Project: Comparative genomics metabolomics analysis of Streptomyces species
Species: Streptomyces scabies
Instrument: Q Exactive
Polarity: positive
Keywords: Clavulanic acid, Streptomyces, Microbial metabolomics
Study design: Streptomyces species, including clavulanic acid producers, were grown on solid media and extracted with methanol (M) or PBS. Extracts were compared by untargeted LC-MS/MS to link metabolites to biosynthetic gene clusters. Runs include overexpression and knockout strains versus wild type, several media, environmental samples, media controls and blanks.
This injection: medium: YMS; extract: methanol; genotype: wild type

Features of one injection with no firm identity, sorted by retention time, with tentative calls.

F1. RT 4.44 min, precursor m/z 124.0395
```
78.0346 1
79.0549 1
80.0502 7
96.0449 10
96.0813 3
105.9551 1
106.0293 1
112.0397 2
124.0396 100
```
Losses from the precursor: CO to 96.0449, CO2 to 80.0502. Main product ions: 106.0293 C6H4NO+, 96.0449 C5H6NO+, 80.0502 C5H6N+, 78.0346 C5H4N+. [M+H]+ of C6H5NO2; probably nicotinic acid, O=C(O)c1cccnc1 or a near isomer. Likely class: Pyridines and derivatives.
Candidates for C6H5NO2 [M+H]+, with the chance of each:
  nicotinic acid, O=C(O)c1cccnc1, p=18%
  Isonicotinic acid, O=C(O)c1ccncc1, p=7%
  1,4-dihydrofuro[3,4-b]pyrrol-6-one, O=C1OCc2cc[nH]c21, p=3%
  not listed, p=72%

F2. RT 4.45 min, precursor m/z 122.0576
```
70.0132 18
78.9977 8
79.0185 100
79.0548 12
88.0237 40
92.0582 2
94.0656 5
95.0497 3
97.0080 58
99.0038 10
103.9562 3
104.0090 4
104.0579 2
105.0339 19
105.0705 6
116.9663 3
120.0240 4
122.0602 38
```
Assigned ions: 105.0339 C7H5O+, 79.0548 C6H7+, 79.0185 C5H3O+. Ion formula probably C7H8NO+.

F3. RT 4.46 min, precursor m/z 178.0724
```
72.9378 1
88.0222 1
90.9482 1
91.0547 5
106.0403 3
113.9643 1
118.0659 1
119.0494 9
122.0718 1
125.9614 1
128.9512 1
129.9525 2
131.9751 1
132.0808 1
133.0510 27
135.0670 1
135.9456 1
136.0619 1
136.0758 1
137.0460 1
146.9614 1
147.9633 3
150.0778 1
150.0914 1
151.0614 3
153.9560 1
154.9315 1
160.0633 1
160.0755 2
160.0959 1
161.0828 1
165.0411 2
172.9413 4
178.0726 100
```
Losses from the precursor: CH3NO to 133.0510. Ion C7H8N5O+, likely [M+H]+ of C7H7N5O; structure open. This scan alone may not settle the call.

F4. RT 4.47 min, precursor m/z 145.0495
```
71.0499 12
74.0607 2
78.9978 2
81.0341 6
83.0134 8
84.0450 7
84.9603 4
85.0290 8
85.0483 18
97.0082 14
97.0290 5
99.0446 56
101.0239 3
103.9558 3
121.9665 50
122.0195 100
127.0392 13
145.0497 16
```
Losses from the precursor: H2O to 127.0392, CH2O2 to 99.0446, C2H2O3 to 71.0499. Fragments: 127.0392 C6H7O3+, 99.0446 C5H7O2+, 83.0134 C4H3O2+, 71.0499 C4H7O+. Ion formula C6H9O4+; adduct and structure open. Much of the strong signal is not assigned to this ion.

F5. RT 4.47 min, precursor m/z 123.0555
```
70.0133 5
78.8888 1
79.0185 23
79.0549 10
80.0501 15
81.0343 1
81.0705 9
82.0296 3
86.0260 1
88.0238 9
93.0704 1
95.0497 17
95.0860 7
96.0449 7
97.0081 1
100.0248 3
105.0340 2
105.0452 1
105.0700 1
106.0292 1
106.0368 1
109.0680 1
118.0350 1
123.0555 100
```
Losses from the precursor: HCN to 96.0449, HNCO to 80.0501. Assigned ions: 96.0449 C5H6NO+, 82.0296 C4H4NO+, 80.0501 C5H6N+, 79.0185 C5H3O+. Ion C6H7N2O+, likely [M+H]+ of C6H6N2O; structure open.

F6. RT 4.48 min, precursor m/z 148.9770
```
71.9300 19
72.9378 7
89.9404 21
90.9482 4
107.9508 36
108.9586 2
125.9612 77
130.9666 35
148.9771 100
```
Likely inorganic or metal-containing ion.

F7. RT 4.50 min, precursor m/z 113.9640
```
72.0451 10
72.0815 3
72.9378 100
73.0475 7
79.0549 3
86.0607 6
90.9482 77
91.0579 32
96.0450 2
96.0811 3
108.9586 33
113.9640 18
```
Probably not a sample metabolite as such: iron adduct ion, FeC2H4NO+.

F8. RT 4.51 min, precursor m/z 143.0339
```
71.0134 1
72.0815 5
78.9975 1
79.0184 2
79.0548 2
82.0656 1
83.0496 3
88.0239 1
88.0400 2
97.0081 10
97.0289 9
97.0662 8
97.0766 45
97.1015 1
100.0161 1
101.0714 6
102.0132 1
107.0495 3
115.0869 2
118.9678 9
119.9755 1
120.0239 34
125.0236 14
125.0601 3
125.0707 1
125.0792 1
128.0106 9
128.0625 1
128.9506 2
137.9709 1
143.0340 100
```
Losses from the precursor: H2O to 125.0236, CH2O2 to 97.0289. Peaks explained: 125.0236 C6H5O3+, 97.0289 C5H5O2+. Ion C6H7O4+, likely [M+H]+ of C6H6O4; structure open.

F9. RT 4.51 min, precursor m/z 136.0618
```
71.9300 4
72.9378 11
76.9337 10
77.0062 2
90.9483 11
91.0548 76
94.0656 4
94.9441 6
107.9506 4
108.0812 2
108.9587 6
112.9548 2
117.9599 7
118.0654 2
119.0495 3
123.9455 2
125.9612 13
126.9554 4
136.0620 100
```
Ion formula probably C5H6N5+.

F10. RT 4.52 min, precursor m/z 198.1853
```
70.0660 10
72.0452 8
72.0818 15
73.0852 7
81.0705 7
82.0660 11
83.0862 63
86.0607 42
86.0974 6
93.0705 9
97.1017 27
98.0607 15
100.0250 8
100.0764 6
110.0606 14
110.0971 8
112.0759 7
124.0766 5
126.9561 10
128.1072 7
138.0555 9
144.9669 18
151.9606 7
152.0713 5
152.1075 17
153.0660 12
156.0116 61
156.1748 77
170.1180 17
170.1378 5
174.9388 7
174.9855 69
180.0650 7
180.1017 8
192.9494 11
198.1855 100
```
Losses from the precursor: C2H2O to 156.1748. Ion C12H24NO+, likely [M+H]+ of C12H23NO; structure open. This scan alone may not settle the call.

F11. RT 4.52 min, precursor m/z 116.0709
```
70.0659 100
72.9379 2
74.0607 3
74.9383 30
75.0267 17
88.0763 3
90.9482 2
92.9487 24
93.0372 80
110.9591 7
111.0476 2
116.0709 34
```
Losses from the precursor: CH2O2 to 70.0659. Likely Proline, O=C(O)C1CCCN1 (C5H9NO2, [M+H]+). Much of the strong signal is not assigned to this ion.

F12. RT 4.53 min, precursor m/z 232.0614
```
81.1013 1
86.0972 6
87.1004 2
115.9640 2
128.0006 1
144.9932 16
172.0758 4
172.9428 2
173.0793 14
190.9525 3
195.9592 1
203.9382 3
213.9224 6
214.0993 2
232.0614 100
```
Peaks explained: 173.0793 C6H14NaO4+, 144.9932 C3H6NaO3S+. Ion C7H15NNaO4S+, likely [M+Na]+ of C7H15NO4S; structure open.

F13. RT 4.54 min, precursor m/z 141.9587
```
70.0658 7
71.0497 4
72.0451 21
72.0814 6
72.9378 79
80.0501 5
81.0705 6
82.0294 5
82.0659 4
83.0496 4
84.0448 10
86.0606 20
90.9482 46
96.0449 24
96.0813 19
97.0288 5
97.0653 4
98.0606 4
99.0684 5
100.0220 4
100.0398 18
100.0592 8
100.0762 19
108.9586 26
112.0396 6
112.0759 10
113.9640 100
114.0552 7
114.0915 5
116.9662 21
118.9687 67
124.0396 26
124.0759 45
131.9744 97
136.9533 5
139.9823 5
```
Likely inorganic or metal-containing ion.

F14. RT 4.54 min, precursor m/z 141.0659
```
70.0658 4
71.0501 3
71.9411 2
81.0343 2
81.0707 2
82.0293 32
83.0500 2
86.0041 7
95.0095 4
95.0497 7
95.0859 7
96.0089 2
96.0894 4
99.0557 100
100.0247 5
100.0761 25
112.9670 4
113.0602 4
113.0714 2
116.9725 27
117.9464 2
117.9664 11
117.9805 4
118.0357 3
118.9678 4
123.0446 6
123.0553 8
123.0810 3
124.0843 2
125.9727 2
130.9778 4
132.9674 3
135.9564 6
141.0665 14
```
Losses from the precursor: C2H2O to 99.0557. Peaks explained: 123.0553 C6H7N2O+, 99.0557 C4H7N2O+, 82.0293 C4H4NO+. Ion C6H9N2O2+, likely [M+H]+ of C6H8N2O2; structure open.

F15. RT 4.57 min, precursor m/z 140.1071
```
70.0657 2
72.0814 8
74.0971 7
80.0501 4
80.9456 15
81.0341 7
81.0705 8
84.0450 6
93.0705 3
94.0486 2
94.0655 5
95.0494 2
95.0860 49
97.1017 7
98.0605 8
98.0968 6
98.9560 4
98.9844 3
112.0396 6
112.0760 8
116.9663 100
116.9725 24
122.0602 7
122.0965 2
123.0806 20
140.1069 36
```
Losses from the precursor: NH3 to 123.0806, CH3NO to 95.0860. Fragments: 123.0806 C8H11O+, 112.0760 C6H10NO+, 98.0605 C5H8NO+, 95.0860 C7H11+, 81.0705 C6H9+, 72.0814 C4H10N+. Ion formula C8H14NO+; adduct and structure open.

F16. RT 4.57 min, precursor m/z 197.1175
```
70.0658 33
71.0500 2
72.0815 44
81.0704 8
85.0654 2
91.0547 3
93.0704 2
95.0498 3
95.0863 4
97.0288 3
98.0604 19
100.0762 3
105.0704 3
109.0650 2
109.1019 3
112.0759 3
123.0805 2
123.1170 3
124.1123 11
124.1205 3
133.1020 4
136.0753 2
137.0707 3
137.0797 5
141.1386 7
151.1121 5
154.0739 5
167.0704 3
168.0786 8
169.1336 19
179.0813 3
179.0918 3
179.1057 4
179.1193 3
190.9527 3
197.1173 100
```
Losses from the precursor: CH2O2 to 151.1121. Low-mass fragments fit 151.1121 C10H15O+, 124.1123 C8H14N+, 123.1170 C9H15+, 105.0704 C8H9+, 81.0704 C6H9+. No confident formula. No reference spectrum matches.
